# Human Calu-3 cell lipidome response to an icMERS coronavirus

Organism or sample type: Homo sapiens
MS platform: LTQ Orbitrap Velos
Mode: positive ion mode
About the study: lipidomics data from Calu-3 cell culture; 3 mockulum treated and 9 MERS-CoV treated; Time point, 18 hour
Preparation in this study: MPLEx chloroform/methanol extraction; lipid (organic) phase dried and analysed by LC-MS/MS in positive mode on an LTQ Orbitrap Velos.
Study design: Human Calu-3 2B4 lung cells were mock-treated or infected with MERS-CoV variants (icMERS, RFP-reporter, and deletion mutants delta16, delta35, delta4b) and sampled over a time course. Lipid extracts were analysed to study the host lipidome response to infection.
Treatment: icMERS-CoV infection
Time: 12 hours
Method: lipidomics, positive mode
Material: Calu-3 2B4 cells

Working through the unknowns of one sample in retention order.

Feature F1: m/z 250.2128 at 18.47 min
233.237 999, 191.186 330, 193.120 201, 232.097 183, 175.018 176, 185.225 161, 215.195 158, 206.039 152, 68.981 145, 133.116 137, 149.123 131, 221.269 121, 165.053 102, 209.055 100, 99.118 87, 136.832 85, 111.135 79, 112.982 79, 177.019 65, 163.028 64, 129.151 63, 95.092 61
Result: Ion formula probably C14H29NNaO+. This ion alone may not settle the call. Some main peaks are unassigned, so the spectrum may be mixed.

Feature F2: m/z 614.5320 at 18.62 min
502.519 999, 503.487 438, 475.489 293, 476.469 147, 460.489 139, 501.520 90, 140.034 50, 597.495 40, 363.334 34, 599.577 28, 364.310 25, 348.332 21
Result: Likely inorganic or metal-containing ion. This scan alone may not settle the call.

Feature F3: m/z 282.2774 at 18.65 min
282.278 999 C18H36NO+ (precursor), 265.252 179 C18H33O+ (loss of NH3), 247.242 169 C18H31+ (loss of H2O + NH3), 97.101 42 C7H13+, 135.117 37 C10H15+, 149.132 37 C11H17+, 111.116 36 C8H15+, 114.091 35 C6H12NO+, 128.107 34 C7H14NO+, 95.085 26 C7H11+, 142.122 26 C8H16NO+, 109.101 25 C8H13+, 163.148 25, 121.101 24 C9H13+, 156.138 23 C9H18NO+, 184.169 20 C11H22NO+ (loss of C7H14), 198.185 19 C12H24NO+ (loss of C6H12), 226.216 19 C14H28NO+ (loss of C4H8), 170.154 19 C10H20NO+, 177.163 18, 100.075 18 C5H10NO+, 111.080 17 C7H11O+
Result: Tentatively the lipid FA 18:1 amide (C18H35NO, [M+H]+).

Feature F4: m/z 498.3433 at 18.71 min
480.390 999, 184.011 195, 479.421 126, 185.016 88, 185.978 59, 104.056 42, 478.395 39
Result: Ion formula probably C24H51NO7P+. The selected precursor is its M+2 isotope peak.

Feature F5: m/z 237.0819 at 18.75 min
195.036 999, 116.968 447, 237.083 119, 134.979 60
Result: Reads as calcium adduct ion (CaC8H21O3S+).

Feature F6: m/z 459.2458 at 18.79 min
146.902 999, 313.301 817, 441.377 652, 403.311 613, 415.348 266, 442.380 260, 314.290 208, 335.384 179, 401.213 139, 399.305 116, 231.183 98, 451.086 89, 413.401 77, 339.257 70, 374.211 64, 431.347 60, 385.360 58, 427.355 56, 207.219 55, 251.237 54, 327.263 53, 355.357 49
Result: Ion formula probably C21H41NaO7P+. This scan alone may not settle the call.

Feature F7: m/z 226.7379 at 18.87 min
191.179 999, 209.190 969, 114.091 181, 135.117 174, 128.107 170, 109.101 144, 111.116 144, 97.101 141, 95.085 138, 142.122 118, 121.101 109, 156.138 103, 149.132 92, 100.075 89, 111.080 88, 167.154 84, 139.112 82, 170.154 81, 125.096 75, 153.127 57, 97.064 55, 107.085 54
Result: Unknown.

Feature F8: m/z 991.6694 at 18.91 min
496.339 999, 599.425 323 C30H64O9P+, 478.313 170, 510.380 68 C29H52NO6+
Result: The ion is C48H101N2O14P2+. This scan alone may not settle the call.

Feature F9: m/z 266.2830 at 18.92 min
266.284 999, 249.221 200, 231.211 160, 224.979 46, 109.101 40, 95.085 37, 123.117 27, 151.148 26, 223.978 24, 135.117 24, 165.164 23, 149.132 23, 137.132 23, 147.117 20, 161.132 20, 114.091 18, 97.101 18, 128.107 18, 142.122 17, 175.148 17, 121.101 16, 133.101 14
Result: Ion formula probably C18H36N+. This scan alone may not settle the call.

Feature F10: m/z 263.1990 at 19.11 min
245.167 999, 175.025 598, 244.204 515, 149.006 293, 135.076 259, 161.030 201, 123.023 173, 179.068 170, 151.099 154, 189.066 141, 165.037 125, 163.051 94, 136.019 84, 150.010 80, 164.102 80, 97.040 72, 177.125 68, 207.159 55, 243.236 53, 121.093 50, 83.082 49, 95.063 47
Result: The ion is C17H27O2+. This scan alone may not settle the call. Some main peaks are unassigned, so the spectrum may be mixed.

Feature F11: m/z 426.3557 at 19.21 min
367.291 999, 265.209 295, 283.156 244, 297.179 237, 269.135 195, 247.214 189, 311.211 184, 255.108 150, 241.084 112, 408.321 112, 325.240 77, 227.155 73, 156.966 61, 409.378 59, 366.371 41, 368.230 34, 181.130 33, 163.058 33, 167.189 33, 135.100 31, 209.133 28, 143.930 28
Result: Ion formula probably C25H48NO4+. Some main peaks are unassigned, so the spectrum may be mixed.

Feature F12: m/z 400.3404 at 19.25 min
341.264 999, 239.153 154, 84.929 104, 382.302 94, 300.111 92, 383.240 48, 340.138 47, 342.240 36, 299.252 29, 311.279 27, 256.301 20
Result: The ion is C23H46NO4+. Some main peaks are unassigned, so the spectrum may be mixed.

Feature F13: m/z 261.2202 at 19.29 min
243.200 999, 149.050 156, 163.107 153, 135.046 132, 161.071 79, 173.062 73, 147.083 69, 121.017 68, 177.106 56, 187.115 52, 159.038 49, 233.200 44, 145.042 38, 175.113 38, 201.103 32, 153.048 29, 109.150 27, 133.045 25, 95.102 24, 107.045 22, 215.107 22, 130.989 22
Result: Ion formula probably C18H29O+. This scan alone may not settle the call. Some main peaks are unassigned, so the spectrum may be mixed.

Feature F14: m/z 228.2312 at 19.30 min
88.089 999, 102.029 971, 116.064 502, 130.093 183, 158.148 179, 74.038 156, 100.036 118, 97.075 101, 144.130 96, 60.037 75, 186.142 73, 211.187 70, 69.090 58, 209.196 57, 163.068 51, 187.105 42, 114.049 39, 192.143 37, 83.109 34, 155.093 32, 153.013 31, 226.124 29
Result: Ion formula probably C14H30NO+.

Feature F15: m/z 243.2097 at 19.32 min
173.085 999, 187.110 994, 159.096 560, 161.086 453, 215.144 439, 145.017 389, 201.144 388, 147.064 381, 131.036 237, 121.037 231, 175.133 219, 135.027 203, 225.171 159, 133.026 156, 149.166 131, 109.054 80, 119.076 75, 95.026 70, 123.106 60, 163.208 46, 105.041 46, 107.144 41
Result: The ion is C18H27+. This scan alone may not settle the call. Some main peaks are unassigned, so the spectrum may be mixed.

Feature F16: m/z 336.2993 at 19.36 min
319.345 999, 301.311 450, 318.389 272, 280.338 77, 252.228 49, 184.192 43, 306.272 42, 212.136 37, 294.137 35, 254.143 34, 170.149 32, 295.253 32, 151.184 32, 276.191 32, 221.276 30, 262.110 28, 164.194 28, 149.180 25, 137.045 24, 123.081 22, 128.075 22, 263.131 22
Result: Ion formula probably C20H38N3O+. This scan alone may not settle the call. Some main peaks are unassigned, so the spectrum may be mixed.

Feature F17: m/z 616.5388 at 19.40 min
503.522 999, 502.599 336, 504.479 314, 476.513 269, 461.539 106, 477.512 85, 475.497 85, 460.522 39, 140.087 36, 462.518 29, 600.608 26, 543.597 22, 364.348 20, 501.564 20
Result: Likely inorganic or metal-containing ion.

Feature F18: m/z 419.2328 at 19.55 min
307.109 999 C16H20O4P+, 363.171 944 C20H28O4P+ (loss of C4H8), 251.046 357 C12H12O4P+, 128.953 44, 123.080 32
Result: Tentatively CC(C)(C)c1ccc(OP(=O)(O)Oc2ccccc2C(C)(C)C)c(C(C)(C)C)c1 or a related isomer (C24H35O4P, [M+H]+). Likely class: Organic phosphoric acids and derivatives.
Chance of each structure for C24H35O4P [M+H]+: CC(C)(C)c1ccc(OP(=O)(O)Oc2ccccc2C(C)(C)C)c(C(C)(C)C)c1 0.13; CC(C)(C)c1ccc(OP(=O)(O)Oc2ccc(C(C)(C)C)cc2C(C)(C)C)cc1 (in silico) 0.05; none of these 0.82

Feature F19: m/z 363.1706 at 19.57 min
251.047 999 C12H12O4P+, 307.109 966 C16H20O4P+ (loss of C4H8), 363.171 274 C20H28O4P+ (precursor)
Result: Ion C20H28O4P+, likely [M+H]+ of C20H27O4P; structure open. Likely class: Organic phosphoric acids and derivatives.
Chance of each structure for C20H27O4P [M+H]+: bis(4-tert-butylphenyl) hydrogen phosphate, CC(C)(C)c1ccc(OP(=O)(O)Oc2ccc(C(C)(C)C)cc2)cc1 0.28; bis(2-tert-butylphenyl) hydrogen phosphate, CC(C)(C)c1ccccc1OP(=O)(O)Oc1ccccc1C(C)(C)C 0.08; none of these 0.64

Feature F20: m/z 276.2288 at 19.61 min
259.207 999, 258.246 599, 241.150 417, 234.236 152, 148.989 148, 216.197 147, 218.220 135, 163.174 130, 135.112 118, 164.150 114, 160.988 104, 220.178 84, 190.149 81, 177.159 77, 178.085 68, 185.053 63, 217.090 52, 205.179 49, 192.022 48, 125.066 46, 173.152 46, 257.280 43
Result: The ion is C16H31NNaO+. This ion alone may not settle the call. Some main peaks are unassigned, so the spectrum may be mixed.

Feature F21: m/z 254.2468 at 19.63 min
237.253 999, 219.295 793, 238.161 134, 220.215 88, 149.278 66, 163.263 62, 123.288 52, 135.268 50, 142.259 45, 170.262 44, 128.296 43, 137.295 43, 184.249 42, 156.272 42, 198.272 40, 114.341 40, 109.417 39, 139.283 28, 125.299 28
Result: Ion formula probably C16H32NO+. Some main peaks are unassigned, so the spectrum may be mixed.

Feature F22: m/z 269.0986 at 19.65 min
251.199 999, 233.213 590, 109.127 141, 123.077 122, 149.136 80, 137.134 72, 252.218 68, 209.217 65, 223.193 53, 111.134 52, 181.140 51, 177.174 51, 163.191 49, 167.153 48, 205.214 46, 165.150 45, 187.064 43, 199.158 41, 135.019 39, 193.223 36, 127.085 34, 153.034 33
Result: Ion formula probably C17H17OS+. This scan alone may not settle the call. Some main peaks are unassigned, so the spectrum may be mixed.
